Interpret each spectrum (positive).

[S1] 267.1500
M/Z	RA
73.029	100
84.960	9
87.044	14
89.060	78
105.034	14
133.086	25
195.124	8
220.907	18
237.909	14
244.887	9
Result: No confident match or formula. Retention 8.2 min.

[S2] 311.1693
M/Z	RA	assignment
57.070	22	C4H9+
71.086	12	C5H11+
73.029	83	C3H5O2+
81.071	10	C6H9+
89.060	100	C4H9O2+
121.101	8	C9H13+ (loss of C4H14O8)
133.086	44	C6H13O3+ (loss of C7H14O5)
177.111	7	C8H17O4+ (loss of C5H10O4)
244.094	11
247.242	8
Result: [M+H]+ of C13H26O8; a weak lead is O=COCCOCCOCCOCCOCCOCCO or something close to it. Class: Carboxylic acids and derivatives. (p = 0.52). Retention 9.0 min.
Ranked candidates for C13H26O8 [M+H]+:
  O=COCCOCCOCCOCCOCCOCCO (0.48)
  O=C(O)CCOCCOCCOCCOCCOCCO (0.03)
  not listed (0.49)

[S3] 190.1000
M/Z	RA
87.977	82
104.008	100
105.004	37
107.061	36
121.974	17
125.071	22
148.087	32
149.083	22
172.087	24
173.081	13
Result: Not annotated. Retention 7.5 min.

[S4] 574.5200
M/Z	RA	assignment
101.071	6
163.149	4	C12H19+
192.093	4
227.795	4
235.208	4
369.352	15	C27H45+
574.518	100	C37H68NO3+ (precursor)
Result: Tentative composition C37H68NO3+. Class: Steroids and steroid derivatives. (p = 0.71). Retention 7.4 min.
Ranked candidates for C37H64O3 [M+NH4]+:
  CCCCCCCCCOC(=O)OC1CCC2(C)C(=CCC3C2CCC2(C)C(C(C)CCCC(C)C)CCC32)C1 (0.43)
  CCCCCCCCCOC(=O)OC1CCC2(C)C(=CCC3C2CCC2(C)C(CCCCCCCC)CCC32)C1 (0.05)
  CC(C)CCCC(C)C1CCC2C3CC=C4CC(OC(=O)CCCCCCCCCO)CCC4(C)C3CCC12C (in silico) (0.03)
  not listed (0.49)

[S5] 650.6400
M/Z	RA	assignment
57.034	4	C3H5O+
59.050	15	C3H7O+
59.061	22
164.920	8
226.951	3
252.268	4	C17H34N+
264.269	100	C18H34N+
265.272	13
278.284	29	C19H36N+
282.279	12	C18H36NO+
Result: A weak lead: Cer 42:1;O2, C42H83NO3, [M+H]+. (p = 0.54). Retention 7.6 min.

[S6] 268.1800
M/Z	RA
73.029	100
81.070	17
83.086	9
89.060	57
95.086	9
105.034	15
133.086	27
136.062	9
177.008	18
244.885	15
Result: Small ions: 95.086 C7H11+, 89.060 C4H9O2+, 83.086 C6H11+, 81.070 C6H9+. Retention 8.1 min.

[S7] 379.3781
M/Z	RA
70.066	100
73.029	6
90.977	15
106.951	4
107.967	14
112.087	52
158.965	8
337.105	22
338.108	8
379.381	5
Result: Small ions: 73.029 C3H5O2+, 70.066 C4H8N+. Retention 7.6 min.

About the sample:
Organism or sample type: Homo sapiens
Instrument: Q Exactive
This injection: time: day 5; method: C18 reverse phase, positive ESI, Q Exactive; extract: ethanol-water (9:1); material: feces
Repository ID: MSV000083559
